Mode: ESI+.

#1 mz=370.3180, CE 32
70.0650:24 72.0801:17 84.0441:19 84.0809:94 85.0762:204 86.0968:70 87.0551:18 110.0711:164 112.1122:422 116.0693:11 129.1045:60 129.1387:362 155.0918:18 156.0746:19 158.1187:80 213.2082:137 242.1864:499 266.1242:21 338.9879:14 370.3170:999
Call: Ranked ion formulas (unconfirmed): C19H40N5O2+ 0.79. Top candidate: [M+H]+ of C19H39N5O2. If C19H40N5O2+: fragments: 242.1864 C12H24N3O2+, 213.2082 C11H25N4+, 158.1187 C8H16NO2+, 129.1387 C7H17N2+, 112.1122 C7H14N+, 110.0711 C5H8N3+, 86.0968 C5H12N+, 85.0762 C4H9N2+, 84.0809 C5H10N+, 70.0650 C4H8N+. Observed at 187 s.

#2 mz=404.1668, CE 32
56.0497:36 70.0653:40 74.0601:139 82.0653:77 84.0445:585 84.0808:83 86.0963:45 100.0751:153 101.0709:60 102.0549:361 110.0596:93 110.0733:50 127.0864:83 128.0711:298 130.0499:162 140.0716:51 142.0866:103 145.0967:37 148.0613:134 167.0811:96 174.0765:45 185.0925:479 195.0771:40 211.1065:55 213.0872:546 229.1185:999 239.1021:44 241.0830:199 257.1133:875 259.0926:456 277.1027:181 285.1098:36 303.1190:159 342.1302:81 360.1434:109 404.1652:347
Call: Likely formula C16H25N3O9 ([M+H]+, ion C16H26N3O9+). Observed at 188 s.
Assigned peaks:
  70.0653: C4H8N+
  74.0601: C3H8NO+
  82.0653: C5H8N+
  84.0445: C4H6NO+
  84.0808: C5H10N+
  86.0963: C5H12N+
  100.0751: C5H10NO+
  101.0709: C4H9N2O+
  102.0549: C4H8NO2+
  110.0596: C6H8NO+
  127.0864: C6H11N2O+
  128.0711: C6H10NO2+
  130.0499: C5H8NO3+
  140.0716: C7H10NO2+
  142.0866: C7H12NO2+
  148.0613: C5H10NO4+
  167.0811: C8H11N2O2+
  174.0765: C7H12NO4+
  185.0925: C8H13N2O3+
  195.0771: C9H11N2O3+
  213.0872: C9H13N2O4+
  229.1185: C10H17N2O4+
  239.1021: C11H15N2O4+
  241.0830: C10H13N2O5+
  257.1133: C11H17N2O5+
  259.0926: C10H15N2O6+
  277.1027: C10H17N2O7+
  303.1190: C12H19N2O7+
  342.1302: C14H20N3O7+ loss of C2H6O2
  404.1652: C16H26N3O9+ (precursor)

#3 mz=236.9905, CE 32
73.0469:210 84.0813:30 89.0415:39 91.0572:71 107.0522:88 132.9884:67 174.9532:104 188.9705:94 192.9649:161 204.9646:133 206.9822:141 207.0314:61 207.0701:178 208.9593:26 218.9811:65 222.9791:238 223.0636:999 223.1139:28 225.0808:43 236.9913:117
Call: Likely siloxane background ion. The spectrum may be mixed. Observed at 190 s.

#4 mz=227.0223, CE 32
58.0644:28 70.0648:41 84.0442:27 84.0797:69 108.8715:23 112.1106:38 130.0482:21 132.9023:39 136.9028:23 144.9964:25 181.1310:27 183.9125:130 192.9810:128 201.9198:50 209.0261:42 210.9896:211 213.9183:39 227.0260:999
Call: Likely metal adduct ion. The spectrum may be mixed. Observed at 184 s.

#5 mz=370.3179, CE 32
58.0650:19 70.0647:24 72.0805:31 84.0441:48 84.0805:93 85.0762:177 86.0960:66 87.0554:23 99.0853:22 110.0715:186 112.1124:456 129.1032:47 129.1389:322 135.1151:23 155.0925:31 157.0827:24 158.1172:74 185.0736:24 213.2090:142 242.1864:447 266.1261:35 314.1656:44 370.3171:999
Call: Ranked ion formulas (unconfirmed): C19H40N5O2+ 0.55. Top candidate: [M+H]+ of C19H39N5O2. If C19H40N5O2+: assigned ions: 242.1864 C12H24N3O2+, 158.1172 C8H16NO2+, 155.0925 C6H11N4O+, 129.1389 C7H17N2+, 129.1032 C6H13N2O+, 112.1124 C7H14N+, 110.0715 C5H8N3+, 87.0554 C3H7N2O+, 86.0960 C5H12N+, 85.0762 C4H9N2+, 84.0805 C5H10N+, 84.0441 C4H6NO+, 72.0805 C4H10N+, 70.0647 C4H8N+, 58.0650 C3H8N+. Observed at 192 s.

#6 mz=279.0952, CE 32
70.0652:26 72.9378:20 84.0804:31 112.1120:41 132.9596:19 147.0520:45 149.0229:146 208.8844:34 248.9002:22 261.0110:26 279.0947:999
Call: The ion is C11H16N2NaO5+. A better scan would help confirm this. Observed at 186 s.
Candidates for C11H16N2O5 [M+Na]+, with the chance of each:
  1-(beta-Ribofuranosyl)-1,4-dihydronicotinamide, NC(=O)C1=CN(C2OC(CO)C(O)C2O)C=CC1: 0.33
  O=C(NC1OC(CO)C(O)C1O)C1C=CC=NC1: 0.09
  C=C1NC(=O)C(C)=CN1C1OC(CO)C(O)C1O: 0.06
  other: 0.52
Assigned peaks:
  70.0652: C4H8N+
  84.0804: C5H10N+
  112.1120: C7H14N+
  149.0229: C8H5O3+
  279.0947: C11H16N2NaO5+ (precursor)

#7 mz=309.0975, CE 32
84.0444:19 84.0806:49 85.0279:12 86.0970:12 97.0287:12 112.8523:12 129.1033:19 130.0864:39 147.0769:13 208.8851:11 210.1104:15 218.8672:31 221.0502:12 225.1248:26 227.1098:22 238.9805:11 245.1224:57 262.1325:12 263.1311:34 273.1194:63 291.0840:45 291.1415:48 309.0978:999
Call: Small ions: 147.0769 C5H11N2O3+, 130.0864 C6H12NO2+, 97.0287 C5H5O2+, 86.0970 C5H12N+, 85.0279 C4H5O2+, 84.0806 C5H10N+, 84.0444 C4H6NO+. Possible markers: 86.0970 (leucine or isoleucine immonium), 84.0806 (lysine or pipecolate immonium), 84.0444 (glutamate or glutamine fragment). Observed at 186 s.

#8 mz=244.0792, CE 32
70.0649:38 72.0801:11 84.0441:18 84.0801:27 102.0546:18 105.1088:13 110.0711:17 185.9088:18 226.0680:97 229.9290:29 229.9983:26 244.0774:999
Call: Mass differences fit H2O to 226.0680. Small ions: 110.0711 C5H8N3+, 102.0546 C4H8NO2+, 84.0441 C4H6NO+, 70.0649 C4H8N+. Possible markers: 110.0711 (histidine immonium), 84.0441 (glutamate or glutamine fragment), 70.0649 (proline immonium). Observed at 185 s.

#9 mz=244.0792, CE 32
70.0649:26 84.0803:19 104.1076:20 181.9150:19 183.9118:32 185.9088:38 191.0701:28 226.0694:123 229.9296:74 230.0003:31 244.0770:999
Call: Mass differences fit H2O to 226.0694. Small ions: 104.1076 C5H14NO+, 84.0803 C5H10N+, 70.0649 C4H8N+. Possible markers: 104.1076 (choline), 84.0803 (lysine or pipecolate immonium), 70.0649 (proline immonium). Observed at 189 s.

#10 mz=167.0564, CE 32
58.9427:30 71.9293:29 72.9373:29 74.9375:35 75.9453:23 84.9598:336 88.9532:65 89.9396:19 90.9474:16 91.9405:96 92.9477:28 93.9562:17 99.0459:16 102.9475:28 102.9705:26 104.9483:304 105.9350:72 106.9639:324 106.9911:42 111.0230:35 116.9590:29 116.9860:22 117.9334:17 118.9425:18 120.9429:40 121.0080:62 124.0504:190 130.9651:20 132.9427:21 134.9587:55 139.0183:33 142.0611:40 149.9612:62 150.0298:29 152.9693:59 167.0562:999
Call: Likely inorganic or metal-containing ion. The spectrum may be mixed. Observed at 190 s.

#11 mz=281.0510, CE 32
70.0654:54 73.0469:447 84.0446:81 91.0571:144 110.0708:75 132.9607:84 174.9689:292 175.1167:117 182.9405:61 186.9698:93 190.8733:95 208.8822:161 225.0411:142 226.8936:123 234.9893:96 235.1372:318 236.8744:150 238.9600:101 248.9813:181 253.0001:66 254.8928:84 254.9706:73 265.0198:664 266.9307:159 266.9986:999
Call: Likely siloxane background ion. Observed at 188 s.

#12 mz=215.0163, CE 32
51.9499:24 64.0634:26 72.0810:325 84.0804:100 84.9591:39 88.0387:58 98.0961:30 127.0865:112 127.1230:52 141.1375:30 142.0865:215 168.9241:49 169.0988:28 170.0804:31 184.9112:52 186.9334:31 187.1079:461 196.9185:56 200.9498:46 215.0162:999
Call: No annotation. Observed at 186 s.

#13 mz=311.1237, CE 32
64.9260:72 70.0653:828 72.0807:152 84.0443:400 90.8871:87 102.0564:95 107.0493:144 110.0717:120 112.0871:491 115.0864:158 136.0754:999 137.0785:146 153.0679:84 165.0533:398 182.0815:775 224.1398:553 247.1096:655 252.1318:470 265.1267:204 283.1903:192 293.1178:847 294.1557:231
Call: [M+H]+ of C14H18N2O6; probably alpha-Glutamyl-Tyrosine, NC(CCC(=O)O)C(=O)NC(Cc1ccc(O)cc1)C(=O)O or a near isomer. The spectrum may be mixed. Observed at 184 s.

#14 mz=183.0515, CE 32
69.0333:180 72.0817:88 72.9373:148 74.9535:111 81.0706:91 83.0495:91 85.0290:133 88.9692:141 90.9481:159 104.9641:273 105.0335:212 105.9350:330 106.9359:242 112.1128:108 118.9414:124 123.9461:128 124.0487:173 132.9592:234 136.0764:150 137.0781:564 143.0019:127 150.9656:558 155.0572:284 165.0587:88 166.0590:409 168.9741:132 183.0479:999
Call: Mass differences fit CO to 155.0572. The spectrum may be mixed. Observed at 192 s.

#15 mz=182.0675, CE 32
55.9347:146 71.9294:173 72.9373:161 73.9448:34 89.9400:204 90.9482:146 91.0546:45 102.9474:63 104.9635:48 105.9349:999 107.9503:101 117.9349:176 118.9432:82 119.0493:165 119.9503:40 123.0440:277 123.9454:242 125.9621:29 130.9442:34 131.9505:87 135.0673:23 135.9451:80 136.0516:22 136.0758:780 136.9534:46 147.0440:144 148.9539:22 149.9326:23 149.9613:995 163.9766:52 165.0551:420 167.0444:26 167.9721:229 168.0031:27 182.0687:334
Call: The ion is C6H8N5O2+. A better scan would help confirm this. Some main peaks are unassigned, so the spectrum may be mixed. The spectrum may be mixed. Observed at 184 s.

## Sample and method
Source: Homo sapiens
Instrument: Thermo Q Exactive HF-X Orbitrap
Study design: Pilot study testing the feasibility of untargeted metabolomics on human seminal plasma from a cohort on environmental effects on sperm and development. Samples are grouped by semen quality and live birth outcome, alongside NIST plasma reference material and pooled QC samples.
Sample metadata: material: seminal plasma; clinical group: normal semen quality; birth outcome: Not-live birth; chromatography: Reversed phase; Acquity UPLC HSS T3 C18 (100 x 2.1mm, 1.8um); seminal quality: NSQ
Data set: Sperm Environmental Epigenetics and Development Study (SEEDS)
